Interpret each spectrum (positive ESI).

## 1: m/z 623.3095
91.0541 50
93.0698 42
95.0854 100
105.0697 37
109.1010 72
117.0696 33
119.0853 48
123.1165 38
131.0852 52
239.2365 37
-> Candidate ion formulas, none certain: C25H51O17+ 0.53. Top candidate: [M+H]+ of C25H50O17. Under C25H51O17+: assigned ions: 239.2365 C16H31O+, 131.0852 C10H11+, 123.1165 C9H15+, 119.0853 C9H11+, 117.0696 C9H9+, 109.1010 C8H13+, 105.0697 C8H9+, 95.0854 C7H11+, 93.0698 C7H9+, 91.0541 C7H7+. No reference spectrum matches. Retention time: 44.2 min.

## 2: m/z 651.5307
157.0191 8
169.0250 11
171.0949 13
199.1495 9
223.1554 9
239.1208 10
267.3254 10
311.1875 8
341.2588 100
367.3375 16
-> The ion is C43H71O4+. This scan alone may not settle the call. Much of the strong signal is not assigned to this ion. Retention time: 50.5 min.

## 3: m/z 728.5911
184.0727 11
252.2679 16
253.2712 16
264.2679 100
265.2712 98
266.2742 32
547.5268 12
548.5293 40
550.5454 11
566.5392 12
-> Mass differences fit C6H10O5 to 566.5392, C6H12O6 to 548.5293. No formula scored well. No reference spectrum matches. Retention time: 46.8 min.

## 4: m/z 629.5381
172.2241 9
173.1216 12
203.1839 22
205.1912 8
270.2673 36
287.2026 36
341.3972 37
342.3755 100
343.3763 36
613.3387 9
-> Tentative composition C41H71O4+. The selected precursor is its M+2 isotope peak. Retention time: 50.8 min.

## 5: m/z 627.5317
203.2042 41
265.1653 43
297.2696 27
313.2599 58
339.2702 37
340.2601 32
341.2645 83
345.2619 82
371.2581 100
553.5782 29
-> The ion is C41H71O4+. This scan alone may not settle the call. Much of the strong signal is not assigned to this ion. Retention time: 48.3 min.

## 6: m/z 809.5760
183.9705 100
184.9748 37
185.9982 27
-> Tentative composition C45H82N2O8P+. Much of the strong signal is not assigned to this ion. Retention time: 50.2 min.

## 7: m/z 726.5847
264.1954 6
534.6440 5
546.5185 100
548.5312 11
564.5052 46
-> The ion is C42H80NO8+. This scan alone may not settle the call. Retention time: 46.6 min.

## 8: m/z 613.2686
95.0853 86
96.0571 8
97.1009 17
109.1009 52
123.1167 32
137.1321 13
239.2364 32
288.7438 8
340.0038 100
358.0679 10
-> Fragments with one fitting formula: 137.1321 C10H17+, 123.1167 C9H15+, 109.1009 C8H13+, 97.1009 C7H13+, 95.0853 C7H11+. No formula scored well. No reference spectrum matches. Retention time: 46.3 min.

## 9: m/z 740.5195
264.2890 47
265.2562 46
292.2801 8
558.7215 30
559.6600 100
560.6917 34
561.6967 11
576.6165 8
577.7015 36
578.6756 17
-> Tentative composition C41H75NO8P+. Much of the strong signal is not assigned to this ion. Retention time: 52.3 min.

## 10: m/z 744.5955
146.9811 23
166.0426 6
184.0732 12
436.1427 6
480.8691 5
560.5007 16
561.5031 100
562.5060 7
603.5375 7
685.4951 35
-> Tentative composition C42H82NO9+. This scan alone may not settle the call. Much of the strong signal is not assigned to this ion. Retention time: 46.6 min.

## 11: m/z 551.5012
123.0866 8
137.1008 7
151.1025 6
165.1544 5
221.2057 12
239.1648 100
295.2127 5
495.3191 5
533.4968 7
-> Tentative composition C35H67O4+. Retention time: 47.6 min.
Assigned peaks: 239.1648 = C14H23O3+

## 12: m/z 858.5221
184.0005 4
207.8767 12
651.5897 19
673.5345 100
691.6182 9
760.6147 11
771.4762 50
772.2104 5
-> C46H78NNaO10P+; most likely C46H78NO10P as [M+Na]+. No structure assigned. Class: Glycerophospholipids. This scan alone may not settle the call. Retention time: 48.7 min.

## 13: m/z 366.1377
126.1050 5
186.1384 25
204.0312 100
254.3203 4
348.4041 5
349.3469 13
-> The ion is C14H24NO10+. This scan alone may not settle the call. Much of the strong signal is not assigned to this ion. Retention time: 45.4 min.

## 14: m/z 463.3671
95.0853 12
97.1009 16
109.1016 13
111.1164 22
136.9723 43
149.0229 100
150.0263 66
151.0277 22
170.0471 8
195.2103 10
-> Fragments with one fitting formula: 111.1164 C8H15+, 109.1016 C8H13+, 97.1009 C7H13+, 95.0853 C7H11+. No formula scored well. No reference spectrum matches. Retention time: 47.5 min.

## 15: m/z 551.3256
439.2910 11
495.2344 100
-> The ion is C34H48O4P+. This scan alone may not settle the call. Much of the strong signal is not assigned to this ion. Retention time: 45.1 min.

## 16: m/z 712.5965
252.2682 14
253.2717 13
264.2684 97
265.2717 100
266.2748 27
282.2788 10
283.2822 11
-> Tentative composition C42H80NO7+. The selected precursor is its M+2 isotope peak. Retention time: 48.0 min.

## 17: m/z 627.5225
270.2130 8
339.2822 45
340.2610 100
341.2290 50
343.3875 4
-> Tentative composition C41H69O4+. Retention time: 44.6 min.

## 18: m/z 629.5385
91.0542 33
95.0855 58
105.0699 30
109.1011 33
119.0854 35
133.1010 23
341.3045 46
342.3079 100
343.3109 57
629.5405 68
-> Tentative composition C41H71O4+. Class: Glycerolipids. The selected precursor is its M+2 isotope peak. Retention time: 49.2 min.

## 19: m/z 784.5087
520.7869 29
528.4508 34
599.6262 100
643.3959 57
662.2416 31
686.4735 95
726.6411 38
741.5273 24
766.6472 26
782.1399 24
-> Tentative composition C42H75NO10P+. Retention time: 44.6 min.

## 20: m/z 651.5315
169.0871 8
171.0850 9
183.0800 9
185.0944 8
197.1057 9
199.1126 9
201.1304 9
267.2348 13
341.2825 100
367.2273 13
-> C43H71O4+; most likely C43H72O5 as [M+H-H2O]+. No structure assigned. Class: Glycerolipids. This scan alone may not settle the call. Retention time: 49.4 min.
Assigned peaks: 183.0800 = C13H11O+ | 341.2825 = C24H37O+ | 367.2273 = C24H31O3+

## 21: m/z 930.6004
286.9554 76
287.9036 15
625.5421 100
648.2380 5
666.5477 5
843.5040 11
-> Tentative composition C49H89NO13P+. This scan alone may not settle the call. Retention time: 44.8 min.
Assigned peaks: 843.5040 = C44H76O13P+

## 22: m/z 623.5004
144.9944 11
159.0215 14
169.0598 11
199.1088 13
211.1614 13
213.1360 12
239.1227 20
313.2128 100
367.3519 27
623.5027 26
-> The ion is C41H67O4+. This scan alone may not settle the call. Much of the strong signal is not assigned to this ion. Retention time: 45.6 min.

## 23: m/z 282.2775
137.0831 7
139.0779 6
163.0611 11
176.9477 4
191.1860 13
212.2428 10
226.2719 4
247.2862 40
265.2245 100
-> Tentative composition C18H36NO+. Much of the strong signal is not assigned to this ion. Retention time: 51.5 min.

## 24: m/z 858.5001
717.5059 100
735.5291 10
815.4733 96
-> Tentative composition C49H74NNaO8P+. This scan alone may not settle the call. Retention time: 47.2 min.

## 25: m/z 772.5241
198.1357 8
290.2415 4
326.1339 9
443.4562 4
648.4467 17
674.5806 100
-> The ion is C45H75NO7P+. This scan alone may not settle the call. Much of the strong signal is not assigned to this ion. Retention time: 51.4 min.

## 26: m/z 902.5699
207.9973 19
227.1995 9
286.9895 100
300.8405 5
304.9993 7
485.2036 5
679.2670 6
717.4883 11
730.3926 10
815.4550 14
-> Probably PI 38:5, C47H81O13P, as [M+NH4]+. This ion alone may not settle the call. Retention time: 44.5 min.
Assigned peaks: 227.1995 = C14H27O2+ | 717.4883 = C35H74O12P+ | 730.3926 = C36H61NO12P+

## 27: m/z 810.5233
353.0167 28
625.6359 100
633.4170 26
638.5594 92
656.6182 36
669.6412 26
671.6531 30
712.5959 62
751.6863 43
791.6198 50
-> The ion is C44H77NO10P+. This scan alone may not settle the call. Much of the strong signal is not assigned to this ion. Retention time: 45.7 min.

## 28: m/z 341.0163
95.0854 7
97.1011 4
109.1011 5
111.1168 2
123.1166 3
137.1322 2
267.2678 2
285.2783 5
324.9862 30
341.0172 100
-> Fragments with one fitting formula: 137.1322 C10H17+, 123.1166 C9H15+, 111.1168 C8H15+, 109.1011 C8H13+, 97.1011 C7H13+, 95.0854 C7H11+. Candidate ion formulas, none certain: C10H15O9P2+ 0.19. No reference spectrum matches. Retention time: 49.5 min.

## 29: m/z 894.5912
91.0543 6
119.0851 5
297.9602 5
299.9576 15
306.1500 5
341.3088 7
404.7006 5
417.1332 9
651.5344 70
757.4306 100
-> Fragments with one fitting formula: 119.0851 C9H11+, 91.0543 C7H7+. No formula scored well. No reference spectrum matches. Retention time: 48.8 min.

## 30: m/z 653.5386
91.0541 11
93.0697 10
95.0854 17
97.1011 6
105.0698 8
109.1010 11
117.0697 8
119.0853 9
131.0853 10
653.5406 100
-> Fragments with one fitting formula: 131.0853 C10H11+, 119.0853 C9H11+, 117.0697 C9H9+, 109.1010 C8H13+, 105.0698 C8H9+, 97.1011 C7H13+, 95.0854 C7H11+, 93.0697 C7H9+, 91.0541 C7H7+. Possible markers: 91.0541 (benzyl or tropylium). No formula scored well. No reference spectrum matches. Retention time: 48.7 min.

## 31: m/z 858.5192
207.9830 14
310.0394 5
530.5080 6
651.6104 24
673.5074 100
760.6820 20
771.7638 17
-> Probably PS 40:6, C46H78NO10P, as [M+Na]+. This ion alone may not settle the call. Retention time: 50.4 min.

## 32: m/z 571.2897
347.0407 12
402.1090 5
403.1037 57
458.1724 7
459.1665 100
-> Tentatively Belfosdil, CCCCOP(=O)(CC(CCOc1ccccc1)CP(=O)(OCCCC)OCCCC)OCCCC (C27H50O7P2, [M+Na]+). Class: Organic phosphonic acids and derivatives. Retention time: 46.7 min.
Assigned peaks: 347.0407 = C11H18NaO7P2+ | 403.1037 = C15H26NaO7P2+ | 459.1665 = C19H34NaO7P2+
Ranked candidates for C27H50O7P2 [M+Na]+: Belfosdil, CCCCOP(=O)(CC(CCOc1ccccc1)CP(=O)(OCCCC)OCCCC)OCCCC (0.57) | not listed (0.43)

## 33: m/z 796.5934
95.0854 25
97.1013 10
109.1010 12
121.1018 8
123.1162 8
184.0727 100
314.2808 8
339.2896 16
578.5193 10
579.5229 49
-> Fragments with one fitting formula: 123.1162 C9H15+, 109.1010 C8H13+, 97.1013 C7H13+, 95.0854 C7H11+. No formula scored well. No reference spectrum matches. Retention time: 49.1 min.

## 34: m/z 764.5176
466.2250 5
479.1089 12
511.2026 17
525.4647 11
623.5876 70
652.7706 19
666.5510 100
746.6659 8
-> Tentative composition C41H76NNaO8P+. Retention time: 50.8 min.

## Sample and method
Organism: Mus musculus
MS platform: LTQ Orbitrap Velos
Sample metadata: time: 6 days; treatment: mock (PBS); strain: C57BL/6J; extract: MPLEx chloroform/methanol, lipid phase; material: brain cortex; method: LC-MS/MS lipidomics, positive mode, C18 150 mm
Dataset: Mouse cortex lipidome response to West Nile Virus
